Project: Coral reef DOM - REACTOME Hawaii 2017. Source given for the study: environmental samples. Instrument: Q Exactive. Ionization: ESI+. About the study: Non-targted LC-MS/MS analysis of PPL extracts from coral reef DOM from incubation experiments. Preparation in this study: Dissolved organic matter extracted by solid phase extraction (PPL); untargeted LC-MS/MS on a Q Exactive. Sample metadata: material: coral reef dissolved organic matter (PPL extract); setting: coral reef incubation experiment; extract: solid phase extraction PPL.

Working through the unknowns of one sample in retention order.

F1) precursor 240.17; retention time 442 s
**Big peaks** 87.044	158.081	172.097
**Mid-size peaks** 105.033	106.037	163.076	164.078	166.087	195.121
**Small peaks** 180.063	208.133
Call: By mass alone: 166.087 C9H12NO2+, 87.044 C4H7O2+.

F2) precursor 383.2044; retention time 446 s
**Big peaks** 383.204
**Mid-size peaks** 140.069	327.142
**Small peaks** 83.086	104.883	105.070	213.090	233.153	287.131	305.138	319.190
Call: By mass alone: 105.070 C8H9+, 83.086 C6H11+.

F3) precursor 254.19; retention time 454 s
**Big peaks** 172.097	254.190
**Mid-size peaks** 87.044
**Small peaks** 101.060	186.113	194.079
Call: No confident match or formula.

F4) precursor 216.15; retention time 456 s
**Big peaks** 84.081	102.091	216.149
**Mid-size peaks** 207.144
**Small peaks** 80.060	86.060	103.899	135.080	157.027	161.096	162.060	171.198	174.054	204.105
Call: By mass alone: 84.081 C5H10N+. Commonly read as 84.081 (lysine or pipecolate immonium), though other structures fit.

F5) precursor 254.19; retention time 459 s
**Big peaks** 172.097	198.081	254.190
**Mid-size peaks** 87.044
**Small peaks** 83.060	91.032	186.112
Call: No confident match or formula.

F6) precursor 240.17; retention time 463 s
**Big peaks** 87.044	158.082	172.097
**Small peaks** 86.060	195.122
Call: By mass alone: 87.044 C4H7O2+.

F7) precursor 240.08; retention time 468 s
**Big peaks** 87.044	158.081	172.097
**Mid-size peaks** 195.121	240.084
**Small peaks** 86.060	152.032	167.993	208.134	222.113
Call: By mass alone: 87.044 C4H7O2+.

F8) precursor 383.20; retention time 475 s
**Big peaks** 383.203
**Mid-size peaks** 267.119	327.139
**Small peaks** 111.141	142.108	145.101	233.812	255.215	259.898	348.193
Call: By mass alone: 145.101 C11H13+, 142.108 C5H12N5+.

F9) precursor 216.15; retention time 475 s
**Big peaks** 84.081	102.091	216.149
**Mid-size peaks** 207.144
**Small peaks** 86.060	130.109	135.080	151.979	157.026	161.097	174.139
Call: By mass alone: 84.081 C5H10N+. Commonly read as 84.081 (lysine or pipecolate immonium), though other structures fit.

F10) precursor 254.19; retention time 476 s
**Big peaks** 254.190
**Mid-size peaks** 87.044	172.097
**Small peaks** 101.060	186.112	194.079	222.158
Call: Unassigned.

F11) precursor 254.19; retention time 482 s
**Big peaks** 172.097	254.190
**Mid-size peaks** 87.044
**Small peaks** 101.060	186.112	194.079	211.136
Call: Unknown.

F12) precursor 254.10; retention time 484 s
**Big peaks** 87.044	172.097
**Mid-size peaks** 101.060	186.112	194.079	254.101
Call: By mass alone: 172.097 C8H14NO3+, 101.060 C5H9O2+, 87.044 C4H7O2+.

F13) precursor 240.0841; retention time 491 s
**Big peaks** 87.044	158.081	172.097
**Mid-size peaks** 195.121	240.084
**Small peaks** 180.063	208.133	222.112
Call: By mass alone: 172.097 C8H14NO3+, 158.081 C7H12NO3+, 87.044 C4H7O2+.

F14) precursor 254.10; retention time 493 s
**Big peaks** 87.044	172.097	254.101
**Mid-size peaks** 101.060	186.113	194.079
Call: By mass alone: 172.097 C8H14NO3+, 101.060 C5H9O2+, 87.044 C4H7O2+.

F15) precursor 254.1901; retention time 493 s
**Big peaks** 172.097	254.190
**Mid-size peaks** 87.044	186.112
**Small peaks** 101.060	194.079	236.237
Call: Not annotated.

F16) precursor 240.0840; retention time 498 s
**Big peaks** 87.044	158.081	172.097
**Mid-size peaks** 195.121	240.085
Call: By mass alone: 172.097 C8H14NO3+, 158.081 C7H12NO3+, 87.044 C4H7O2+.

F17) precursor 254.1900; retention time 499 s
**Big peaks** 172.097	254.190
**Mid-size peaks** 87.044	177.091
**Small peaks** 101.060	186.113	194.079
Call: Unknown.

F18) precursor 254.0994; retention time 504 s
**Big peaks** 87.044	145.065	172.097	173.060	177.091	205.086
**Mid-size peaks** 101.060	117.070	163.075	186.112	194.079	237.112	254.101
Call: By mass alone: 172.097 C8H14NO3+, 117.070 C9H9+, 101.060 C5H9O2+, 87.044 C4H7O2+.

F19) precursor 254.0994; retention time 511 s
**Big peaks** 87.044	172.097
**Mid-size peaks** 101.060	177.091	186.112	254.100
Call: By mass alone: 172.097 C8H14NO3+, 101.060 C5H9O2+, 87.044 C4H7O2+.

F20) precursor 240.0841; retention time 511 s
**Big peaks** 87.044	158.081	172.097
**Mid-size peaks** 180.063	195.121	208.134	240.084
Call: By mass alone: 172.097 C8H14NO3+, 158.081 C7H12NO3+, 87.044 C4H7O2+.

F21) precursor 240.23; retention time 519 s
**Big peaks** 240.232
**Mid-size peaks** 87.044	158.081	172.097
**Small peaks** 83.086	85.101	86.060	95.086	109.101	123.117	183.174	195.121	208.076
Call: No confident match or formula.

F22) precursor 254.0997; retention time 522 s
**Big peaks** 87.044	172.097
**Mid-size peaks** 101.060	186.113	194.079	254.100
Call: By mass alone: 172.097 C8H14NO3+, 101.060 C5H9O2+, 87.044 C4H7O2+.

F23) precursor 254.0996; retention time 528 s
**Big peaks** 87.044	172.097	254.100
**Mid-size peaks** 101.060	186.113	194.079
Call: By mass alone: 172.097 C8H14NO3+, 101.060 C5H9O2+, 87.044 C4H7O2+.

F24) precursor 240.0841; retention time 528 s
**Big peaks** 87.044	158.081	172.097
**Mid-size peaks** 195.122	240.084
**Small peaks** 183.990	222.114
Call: By mass alone: 172.097 C8H14NO3+, 158.081 C7H12NO3+, 87.044 C4H7O2+.

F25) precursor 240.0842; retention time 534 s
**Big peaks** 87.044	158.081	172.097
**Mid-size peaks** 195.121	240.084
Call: By mass alone: 172.097 C8H14NO3+, 158.081 C7H12NO3+, 87.044 C4H7O2+.
